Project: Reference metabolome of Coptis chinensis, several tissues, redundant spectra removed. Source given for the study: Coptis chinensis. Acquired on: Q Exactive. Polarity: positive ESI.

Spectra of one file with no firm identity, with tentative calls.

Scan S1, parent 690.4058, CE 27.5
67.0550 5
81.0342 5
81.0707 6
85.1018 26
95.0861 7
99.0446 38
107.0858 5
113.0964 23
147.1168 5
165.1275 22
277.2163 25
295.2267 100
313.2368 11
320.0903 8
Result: Best ion formula, uncertain: C34H60NO13+.
Annotated peaks: 67.0550: C5H7+; 81.0342: C5H5O+; 81.0707: C6H9+; 85.1018: C6H13+; 95.0861: C7H11+; 99.0446: C5H7O2+; 107.0858: C8H11+; 113.0964: C7H13O+; 147.1168: C11H15+; 165.1275: C11H17O+; 277.2163: C18H29O2+; 295.2267: C18H31O3+; 313.2368: C18H33O4+

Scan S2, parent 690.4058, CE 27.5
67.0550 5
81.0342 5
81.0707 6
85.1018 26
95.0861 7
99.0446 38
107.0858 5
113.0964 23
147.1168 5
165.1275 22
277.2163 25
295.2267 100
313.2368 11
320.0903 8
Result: Best ion formula, uncertain: C34H60NO13+.
Annotated peaks: 67.0550: C5H7+; 81.0342: C5H5O+; 81.0707: C6H9+; 85.1018: C6H13+; 95.0861: C7H11+; 99.0446: C5H7O2+; 107.0858: C8H11+; 113.0964: C7H13O+; 147.1168: C11H15+; 165.1275: C11H17O+; 277.2163: C18H29O2+; 295.2267: C18H31O3+; 313.2368: C18H33O4+

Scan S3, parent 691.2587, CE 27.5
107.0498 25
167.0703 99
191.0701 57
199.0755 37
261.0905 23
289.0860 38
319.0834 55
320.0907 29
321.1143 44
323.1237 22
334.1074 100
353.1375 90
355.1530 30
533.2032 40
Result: Low-mass fragments fit 107.0498 C7H7O+.

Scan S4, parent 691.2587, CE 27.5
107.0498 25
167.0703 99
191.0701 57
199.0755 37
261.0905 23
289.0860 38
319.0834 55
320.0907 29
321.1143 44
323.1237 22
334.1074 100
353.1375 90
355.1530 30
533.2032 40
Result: Low-mass fragments fit 107.0498 C7H7O+.

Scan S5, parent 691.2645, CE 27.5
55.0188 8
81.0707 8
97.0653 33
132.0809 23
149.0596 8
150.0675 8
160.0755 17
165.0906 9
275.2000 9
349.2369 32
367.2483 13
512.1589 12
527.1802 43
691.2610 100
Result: Low-mass fragments fit 132.0809 C9H10N+, 97.0653 C6H9O+. Tentative formulas, best first: C40H39N2O9+ (92% of fragment height).

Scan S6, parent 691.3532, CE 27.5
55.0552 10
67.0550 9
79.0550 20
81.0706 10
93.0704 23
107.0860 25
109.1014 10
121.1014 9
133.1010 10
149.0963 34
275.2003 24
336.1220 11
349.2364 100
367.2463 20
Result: Best ion formula, uncertain: C33H55O15+.
Annotated peaks: 55.0552: C4H7+; 67.0550: C5H7+; 79.0550: C6H7+; 81.0706: C6H9+; 93.0704: C7H9+; 107.0860: C8H11+; 109.1014: C8H13+; 121.1014: C9H13+; 133.1010: C10H13+; 149.0963: C10H13O+; 275.2003: C18H27O2+; 336.1220: C17H20O7+•; 349.2364: C21H33O4+
Chance of each structure for C33H54O15 [M+H]+: 7% CCC=CCC1C(=O)C=CC1CCCCCCCC(=O)OC(CO)COC1OC(COC2OC(CO)C(O)C(O)C2O)C(O)C(O)C1O; 4% CC1(C2CO2)CCC2(C)C(=CCC3C(CO)(COC4OC(COC5OC(CO)C(O)C(O)C5O)C(O)C(O)C4O)C(O)C(O)CC32C)C1 (in silico); 89% something else

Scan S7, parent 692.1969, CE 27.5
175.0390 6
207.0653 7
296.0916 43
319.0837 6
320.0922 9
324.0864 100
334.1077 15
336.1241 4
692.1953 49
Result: Tentative formulas, best first: C35H34NO14+ (100% of fragment height). If C35H34NO14+: fragment formulas: 336.1241 C20H18NO4+, 334.1077 C20H16NO4+, 324.0864 C18H14NO5+, 320.0922 C19H14NO4+, 296.0916 C17H14NO4+, 207.0653 C11H11O4+, 175.0390 C10H7O3+.

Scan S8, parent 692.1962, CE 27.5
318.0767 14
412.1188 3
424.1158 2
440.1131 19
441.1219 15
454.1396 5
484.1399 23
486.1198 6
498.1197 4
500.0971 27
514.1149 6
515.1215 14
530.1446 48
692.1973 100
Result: Ion C35H34NO14+, likely [M+H]+ of C35H33NO14; structure open.
Annotated peaks: 318.0767: C19H12NO4+; 412.1188: C25H18NO5+; 440.1131: C26H18NO6+; 441.1219: C26H19NO6+•; 454.1396: C28H22O6+•; 484.1399: C28H22NO7+; 486.1198: C27H20NO8+; 498.1197: C28H20NO8+ (C7H14O6 lost); 500.0971: C27H18NO9+ (C8H16O5 lost); 514.1149: C28H20NO9+ (C7H14O5 lost); 515.1215: C28H21NO9+•; 530.1446: C29H24NO9+ (C6H10O5 lost); 692.1973: C35H34NO14+ (precursor)

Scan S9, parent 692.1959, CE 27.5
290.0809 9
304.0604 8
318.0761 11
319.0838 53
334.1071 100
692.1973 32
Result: Tentative formulas, best first: C28H39NO17P+ (100% of fragment height).

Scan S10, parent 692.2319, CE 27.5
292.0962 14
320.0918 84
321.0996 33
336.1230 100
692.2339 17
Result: Tentative formulas, best first: C29H43NO16P+ (100% of fragment height); C34H39NNaO13+ (100% of fragment height).

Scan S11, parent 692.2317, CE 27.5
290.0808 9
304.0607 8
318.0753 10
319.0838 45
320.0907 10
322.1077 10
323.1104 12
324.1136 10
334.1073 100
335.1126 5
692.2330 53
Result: Tentative formulas, best first: C34H39NNaO13+ (100% of fragment height).

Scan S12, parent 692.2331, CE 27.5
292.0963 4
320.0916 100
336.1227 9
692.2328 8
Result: Tentative formulas, best first: C36H38NO13+ (100% of fragment height). If C36H38NO13+: peaks explained: 336.1227 C20H18NO4+, 320.0916 C19H14NO4+, 292.0963 C18H14NO3+.

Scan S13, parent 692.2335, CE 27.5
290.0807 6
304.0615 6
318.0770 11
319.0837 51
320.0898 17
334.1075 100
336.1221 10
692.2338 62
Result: Tentative formulas, best first: C36H38NO13+ (90% of fragment height). If C36H38NO13+: assigned ions: 336.1221 C20H18NO4+, 334.1075 C20H16NO4+, 318.0770 C19H12NO4+, 304.0615 C18H10NO4+, 290.0807 C18H12NO3+.

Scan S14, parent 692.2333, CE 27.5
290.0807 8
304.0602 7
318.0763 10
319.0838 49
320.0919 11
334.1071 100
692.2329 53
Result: Tentative formulas, best first: C36H38NO13+ (100% of fragment height). If C36H38NO13+: main product ions: 334.1071 C20H16NO4+, 320.0919 C19H14NO4+, 318.0763 C19H12NO4+, 304.0602 C18H10NO4+, 290.0807 C18H12NO3+.

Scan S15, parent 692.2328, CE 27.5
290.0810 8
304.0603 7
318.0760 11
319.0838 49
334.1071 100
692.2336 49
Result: Tentative formulas, best first: C36H38NO13+ (100% of fragment height).
